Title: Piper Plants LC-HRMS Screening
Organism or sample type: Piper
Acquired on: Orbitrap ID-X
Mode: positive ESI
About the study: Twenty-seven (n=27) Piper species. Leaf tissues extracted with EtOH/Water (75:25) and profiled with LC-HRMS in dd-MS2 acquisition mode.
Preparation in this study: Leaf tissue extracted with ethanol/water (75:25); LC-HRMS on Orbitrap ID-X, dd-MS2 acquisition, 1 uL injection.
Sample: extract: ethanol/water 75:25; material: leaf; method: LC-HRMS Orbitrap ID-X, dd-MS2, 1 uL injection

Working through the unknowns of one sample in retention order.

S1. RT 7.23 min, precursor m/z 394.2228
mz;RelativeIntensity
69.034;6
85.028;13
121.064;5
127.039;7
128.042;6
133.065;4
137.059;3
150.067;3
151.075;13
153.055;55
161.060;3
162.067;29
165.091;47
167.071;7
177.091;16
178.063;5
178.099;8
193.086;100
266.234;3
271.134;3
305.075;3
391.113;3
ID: Ion C21H32NO6+, likely [M+NH4]+ of C21H28O6; structure open. Estimated probability 0.77.
Annotated peaks: 69.034 = C4H5O+ | 85.028 = C4H5O2+ | 121.064 = C8H9O+ | 127.039 = C6H7O3+ | 133.065 = C9H9O+ | 151.075 = C9H11O2+ | 153.055 = C8H9O3+ | 162.067 = C10H10O2+• | 165.091 = C10H13O2+ | 167.071 = C9H11O3+ | 177.091 = C11H13O2+ | 193.086 = C11H13O3+

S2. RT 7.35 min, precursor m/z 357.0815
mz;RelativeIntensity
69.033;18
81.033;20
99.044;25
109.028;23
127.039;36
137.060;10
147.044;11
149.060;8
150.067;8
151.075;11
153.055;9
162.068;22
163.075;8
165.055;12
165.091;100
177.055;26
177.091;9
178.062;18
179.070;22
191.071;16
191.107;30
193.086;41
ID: Tentative formulas, best first: C15H17O10+, score 0.67; C16H16ClF2N2O3+, score 0.26. Top candidate: [M+H]+ of C15H16O10. Under C15H17O10+: main product ions: 193.086 C11H13O3+, 191.107 C12H15O2+, 191.071 C11H11O3+, 179.070 C10H11O3+, 177.091 C11H13O2+, 177.055 C10H9O3+, 165.091 C10H13O2+, 165.055 C9H9O3+, 163.075 C10H11O2+, 153.055 C8H9O3+, 151.075 C9H11O2+, 149.060 C9H9O2+, 147.044 C9H7O2+, 137.060 C8H9O2+, 127.039 C6H7O3+, 109.028 C6H5O2+, 99.044 C5H7O2+, 81.033 C5H5O+, 69.033 C4H5O+.

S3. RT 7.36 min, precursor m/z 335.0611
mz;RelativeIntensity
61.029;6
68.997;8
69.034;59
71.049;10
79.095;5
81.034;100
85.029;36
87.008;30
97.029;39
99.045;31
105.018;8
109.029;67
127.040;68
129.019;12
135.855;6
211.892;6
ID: Tentative composition C12H15O11+. Estimated probability 0.75.
Annotated peaks: 61.029 = C2H5O2+ | 68.997 = C3HO2+ | 69.034 = C4H5O+ | 71.049 = C4H7O+ | 81.034 = C5H5O+ | 85.029 = C4H5O2+ | 87.008 = C3H3O3+ | 97.029 = C5H5O2+ | 99.045 = C5H7O2+ | 105.018 = C3H5O4+ | 109.029 = C6H5O2+ | 127.040 = C6H7O3+ | 129.019 = C5H5O4+

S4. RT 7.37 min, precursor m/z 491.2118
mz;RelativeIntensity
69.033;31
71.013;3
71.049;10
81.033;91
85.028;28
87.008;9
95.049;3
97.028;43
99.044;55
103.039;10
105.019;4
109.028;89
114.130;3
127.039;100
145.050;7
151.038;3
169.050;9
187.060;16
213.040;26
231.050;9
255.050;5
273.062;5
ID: Tentative formulas, best first: C22H35O12+, score 0.55. Top candidate: [M+H]+ of C22H34O12. Under C22H35O12+: assigned ions: 255.050 C11H11O7+, 231.050 C9H11O7+, 213.040 C9H9O6+, 187.060 C8H11O5+, 169.050 C8H9O4+, 145.050 C6H9O4+, 127.039 C6H7O3+, 109.028 C6H5O2+, 103.039 C4H7O3+, 99.044 C5H7O2+, 97.028 C5H5O2+, 87.008 C3H3O3+, 85.028 C4H5O2+, 81.033 C5H5O+, 71.049 C4H7O+, 69.033 C4H5O+.

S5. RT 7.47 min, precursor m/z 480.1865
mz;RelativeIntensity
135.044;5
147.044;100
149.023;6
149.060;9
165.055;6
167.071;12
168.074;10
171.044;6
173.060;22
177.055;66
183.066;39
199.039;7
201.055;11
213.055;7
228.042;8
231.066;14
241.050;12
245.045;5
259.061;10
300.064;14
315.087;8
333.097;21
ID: Tentative composition C23H30NO10+. Estimated probability 0.55.
Annotated peaks: 135.044 = C8H7O2+ | 147.044 = C9H7O2+ | 149.023 = C8H5O3+ | 149.060 = C9H9O2+ | 165.055 = C9H9O3+ | 167.071 = C9H11O3+ | 171.044 = C11H7O2+ | 173.060 = C11H9O2+ | 177.055 = C10H9O3+ | 183.066 = C9H11O4+ | 199.039 = C12H7O3+ | 201.055 = C12H9O3+ | 213.055 = C13H9O3+ | 241.050 = C14H9O4+ | 245.045 = C13H9O5+ | 333.097 = C17H17O7+

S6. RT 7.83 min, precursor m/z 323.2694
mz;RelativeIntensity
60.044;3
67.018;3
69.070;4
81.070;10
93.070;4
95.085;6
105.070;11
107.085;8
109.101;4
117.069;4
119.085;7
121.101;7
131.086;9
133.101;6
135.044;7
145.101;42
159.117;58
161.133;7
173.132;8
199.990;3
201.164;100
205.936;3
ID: Tentative formulas, best first: C19H35N2O2+, score 0.30. Fragments with one fitting formula: 173.132 C13H17+, 159.117 C12H15+, 145.101 C11H13+, 131.086 C10H11+, 121.101 C9H13+, 119.085 C9H11+, 107.085 C8H11+, 105.070 C8H9+, 95.085 C7H11+, 81.070 C6H9+.

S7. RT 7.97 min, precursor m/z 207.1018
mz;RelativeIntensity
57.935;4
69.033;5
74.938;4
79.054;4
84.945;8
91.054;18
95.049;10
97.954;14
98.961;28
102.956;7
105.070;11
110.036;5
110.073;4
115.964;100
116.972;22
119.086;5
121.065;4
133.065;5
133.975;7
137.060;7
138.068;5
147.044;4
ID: Ion formula C12H15O3+; adduct and structure open. This ion alone may not settle the call. Much of the strong signal is not assigned to this ion.

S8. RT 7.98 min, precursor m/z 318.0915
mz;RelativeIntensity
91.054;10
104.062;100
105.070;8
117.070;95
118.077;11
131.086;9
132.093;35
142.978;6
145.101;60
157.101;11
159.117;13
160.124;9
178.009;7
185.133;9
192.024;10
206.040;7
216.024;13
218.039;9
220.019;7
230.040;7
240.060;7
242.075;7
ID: Tentative formulas, best first: C15H16N3O3S+, score 0.24. Fragments with one fitting formula: 159.117 C12H15+, 157.101 C12H13+, 145.101 C11H13+, 131.086 C10H11+, 117.070 C9H9+, 105.070 C8H9+, 91.054 C7H7+.

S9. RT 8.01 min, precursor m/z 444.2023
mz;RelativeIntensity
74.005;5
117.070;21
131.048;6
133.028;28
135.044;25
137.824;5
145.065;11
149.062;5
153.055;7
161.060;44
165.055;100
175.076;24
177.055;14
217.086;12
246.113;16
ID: Tentative composition C24H30NO7+. This ion alone may not settle the call. Estimated probability 0.50.
Annotated peaks: 117.070 = C9H9+ | 131.048 = C9H7O+ | 133.028 = C8H5O2+ | 135.044 = C8H7O2+ | 145.065 = C10H9O+ | 153.055 = C8H9O3+ | 161.060 = C10H9O2+ | 165.055 = C9H9O3+ | 175.076 = C11H11O2+ | 177.055 = C10H9O3+ | 217.086 = C13H13O3+

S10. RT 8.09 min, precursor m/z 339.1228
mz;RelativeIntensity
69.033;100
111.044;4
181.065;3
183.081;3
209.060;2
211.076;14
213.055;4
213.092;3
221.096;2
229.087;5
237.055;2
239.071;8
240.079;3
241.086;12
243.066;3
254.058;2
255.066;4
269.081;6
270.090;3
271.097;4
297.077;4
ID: Ion C20H19O5+, likely [M+H]+ of C20H18O5; structure open. Estimated probability 0.78.
Annotated peaks: 69.033 = C4H5O+ | 211.076 = C14H11O2+ | 239.071 = C15H11O3+ | 241.086 = C15H13O3+ loss of C5H6O2 | 255.066 = C15H11O4+ loss of C5H8O | 269.081 = C16H13O4+ loss of C4H6O

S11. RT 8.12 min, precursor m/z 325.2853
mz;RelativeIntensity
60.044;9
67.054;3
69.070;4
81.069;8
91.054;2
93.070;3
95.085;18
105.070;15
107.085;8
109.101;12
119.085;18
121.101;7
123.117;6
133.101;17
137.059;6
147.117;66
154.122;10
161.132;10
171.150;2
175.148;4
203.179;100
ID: Tentative formulas, best first: C19H37N2O2+, score 0.49. Fragments with one fitting formula: 161.132 C12H17+, 154.122 C9H16NO+, 147.117 C11H15+, 133.101 C10H13+, 123.117 C9H15+, 121.101 C9H13+, 119.085 C9H11+, 109.101 C8H13+, 107.085 C8H11+, 105.070 C8H9+, 95.085 C7H11+, 81.069 C6H9+, 60.044 C2H6NO+.

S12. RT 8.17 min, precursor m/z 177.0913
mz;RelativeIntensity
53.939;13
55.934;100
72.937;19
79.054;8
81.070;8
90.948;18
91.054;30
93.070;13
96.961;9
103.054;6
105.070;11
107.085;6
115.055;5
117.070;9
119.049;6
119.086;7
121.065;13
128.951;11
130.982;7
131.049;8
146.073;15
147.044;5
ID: Ion formula C11H13O2+; adduct and structure open. This scan alone may not settle the call. Much of the strong signal is not assigned to this ion.

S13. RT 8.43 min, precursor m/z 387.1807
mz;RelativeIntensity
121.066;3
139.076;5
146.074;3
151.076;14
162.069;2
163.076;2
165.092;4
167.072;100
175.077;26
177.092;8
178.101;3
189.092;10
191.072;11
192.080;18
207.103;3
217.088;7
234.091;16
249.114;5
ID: Ion formula C22H27O6+; adduct and structure open. This scan alone may not settle the call.

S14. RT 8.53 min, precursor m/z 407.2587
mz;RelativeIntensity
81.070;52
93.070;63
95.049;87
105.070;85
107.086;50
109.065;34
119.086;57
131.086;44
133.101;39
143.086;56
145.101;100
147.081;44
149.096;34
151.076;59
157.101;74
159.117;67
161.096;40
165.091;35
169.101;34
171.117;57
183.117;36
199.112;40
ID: Tentative composition C27H35O3+. Estimated probability 0.84.
Annotated peaks: 81.070 = C6H9+ | 93.070 = C7H9+ | 95.049 = C6H7O+ | 105.070 = C8H9+ | 107.086 = C8H11+ | 109.065 = C7H9O+ | 119.086 = C9H11+ | 131.086 = C10H11+ | 133.101 = C10H13+ | 143.086 = C11H11+ | 145.101 = C11H13+ | 147.081 = C10H11O+ | 149.096 = C10H13O+ | 151.076 = C9H11O2+ | 157.101 = C12H13+ | 159.117 = C12H15+ | 161.096 = C11H13O+ | 165.091 = C10H13O2+ | 169.101 = C13H13+ | 171.117 = C13H15+ | 183.117 = C14H15+ | 199.112 = C14H15O+

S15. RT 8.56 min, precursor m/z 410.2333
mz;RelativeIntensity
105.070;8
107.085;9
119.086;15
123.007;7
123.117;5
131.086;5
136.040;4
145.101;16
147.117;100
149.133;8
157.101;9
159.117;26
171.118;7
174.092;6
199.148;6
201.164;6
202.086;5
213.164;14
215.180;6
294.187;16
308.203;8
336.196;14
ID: Tentative composition C25H32NO4+. Estimated probability 0.79.
Annotated peaks: 105.070 = C8H9+ | 107.085 = C8H11+ | 119.086 = C9H11+ | 123.117 = C9H15+ | 131.086 = C10H11+ | 136.040 = C7H6NO2+ | 145.101 = C11H13+ | 147.117 = C11H15+ | 149.133 = C11H17+ | 157.101 = C12H13+ | 159.117 = C12H15+ | 199.148 = C15H19+ | 201.164 = C15H21+ | 202.086 = C12H12NO2+ | 213.164 = C16H21+ | 215.180 = C16H23+ | 336.196 = C22H26NO2+ loss of C3H6O2

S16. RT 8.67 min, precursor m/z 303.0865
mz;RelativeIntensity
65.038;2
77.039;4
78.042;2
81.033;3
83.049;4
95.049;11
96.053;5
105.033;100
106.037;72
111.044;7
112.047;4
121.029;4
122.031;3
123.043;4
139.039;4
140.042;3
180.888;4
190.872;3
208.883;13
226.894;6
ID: Ion C16H15O6+, likely [M+H]+ of C16H14O6; structure open. Estimated probability 0.79.
Annotated peaks: 83.049 = C5H7O+ | 95.049 = C6H7O+ | 105.033 = C7H5O+ | 111.044 = C6H7O2+
Ranked candidates for C16H14O6 [M+H]+: CC(=O)OC(C=C1C=CC(=O)O1)COC(=O)c1ccccc1 19% | none of these 81%

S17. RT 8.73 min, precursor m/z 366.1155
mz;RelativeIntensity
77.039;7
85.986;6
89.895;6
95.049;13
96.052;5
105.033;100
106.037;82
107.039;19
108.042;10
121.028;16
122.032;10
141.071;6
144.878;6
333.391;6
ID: Fragments with one fitting formula: 95.049 C6H7O+, 77.039 C6H5+.

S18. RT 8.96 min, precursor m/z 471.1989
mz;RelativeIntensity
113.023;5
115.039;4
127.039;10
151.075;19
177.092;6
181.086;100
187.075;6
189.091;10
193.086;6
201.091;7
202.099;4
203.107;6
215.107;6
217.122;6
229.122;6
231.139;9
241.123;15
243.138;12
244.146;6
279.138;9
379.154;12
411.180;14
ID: Tentative composition C24H32NaO8+. Estimated probability 0.53.
Annotated peaks: 113.023 = C5H5O3+ | 115.039 = C5H7O3+ | 127.039 = C6H7O3+ | 151.075 = C9H11O2+ | 177.092 = C11H13O2+ | 181.086 = C10H13O3+ | 187.075 = C12H11O2+ | 189.091 = C12H13O2+ | 193.086 = C11H13O3+ | 201.091 = C13H13O2+ | 203.107 = C13H15O2+ | 215.107 = C14H15O2+ | 217.122 = C14H17O2+ | 229.122 = C15H17O2+ | 231.139 = C15H19O2+ | 241.123 = C16H17O2+ | 243.138 = C16H19O2+ | 279.138 = C19H19O2+ | 379.154 = C23H23O5+ loss of CH9NaO3 | 411.180 = C24H27O6+ loss of H5NaO2

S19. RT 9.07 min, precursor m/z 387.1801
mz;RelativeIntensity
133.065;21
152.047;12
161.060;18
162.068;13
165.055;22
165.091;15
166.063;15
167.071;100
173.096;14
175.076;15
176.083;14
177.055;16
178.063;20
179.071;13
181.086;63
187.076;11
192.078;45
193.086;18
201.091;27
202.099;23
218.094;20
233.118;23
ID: Ion C22H27O6+, likely [M+H]+ of C22H26O6; structure open. Estimated probability 0.81.
Annotated peaks: 133.065 = C9H9O+ | 152.047 = C8H8O3+• | 161.060 = C10H9O2+ | 165.055 = C9H9O3+ | 165.091 = C10H13O2+ | 166.063 = C9H10O3+• | 167.071 = C9H11O3+ | 173.096 = C12H13O+ | 175.076 = C11H11O2+ | 176.083 = C11H12O2+• | 177.055 = C10H9O3+ | 178.063 = C10H10O3+• | 181.086 = C10H13O3+ | 187.076 = C12H11O2+ | 192.078 = C11H12O3+• | 193.086 = C11H13O3+ | 201.091 = C13H13O2+ | 202.099 = C13H14O2+• | 218.094 = C13H14O3+•

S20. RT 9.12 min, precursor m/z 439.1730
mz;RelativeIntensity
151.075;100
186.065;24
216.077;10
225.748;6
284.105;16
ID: Tentative composition C23H28NaO7+. This ion alone may not settle the call. Estimated probability 0.89.
Annotated peaks: 151.075 = C9H11O2+ | 186.065 = C10H11NaO2+•

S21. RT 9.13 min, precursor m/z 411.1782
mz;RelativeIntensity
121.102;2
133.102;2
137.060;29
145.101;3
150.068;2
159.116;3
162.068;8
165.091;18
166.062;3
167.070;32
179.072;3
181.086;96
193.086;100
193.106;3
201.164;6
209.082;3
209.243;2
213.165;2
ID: Ion C22H28NaO6+, likely [M+Na]+ of C22H28O6; structure open. This ion alone may not settle the call. Estimated probability 0.77.
Annotated peaks: 137.060 = C8H9O2+ | 165.091 = C10H13O2+ | 167.070 = C9H11O3+ | 181.086 = C10H13O3+ | 193.086 = C11H13O3+ | 201.164 = C15H21+

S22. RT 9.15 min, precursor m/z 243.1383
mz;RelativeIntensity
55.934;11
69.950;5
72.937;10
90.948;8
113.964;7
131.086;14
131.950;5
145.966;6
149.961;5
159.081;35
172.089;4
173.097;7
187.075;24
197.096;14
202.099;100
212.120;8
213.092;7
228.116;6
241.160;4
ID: Tentative composition C16H19O2+. Estimated probability 0.87.
Annotated peaks: 131.086 = C10H11+ | 159.081 = C11H11O+ loss of C5H8O | 173.097 = C12H13O+ loss of C4H6O | 187.075 = C12H11O2+ loss of C4H8 | 197.096 = C14H13O+ loss of C2H6O | 202.099 = C13H14O2+• | 213.092 = C14H13O2+ loss of C2H6
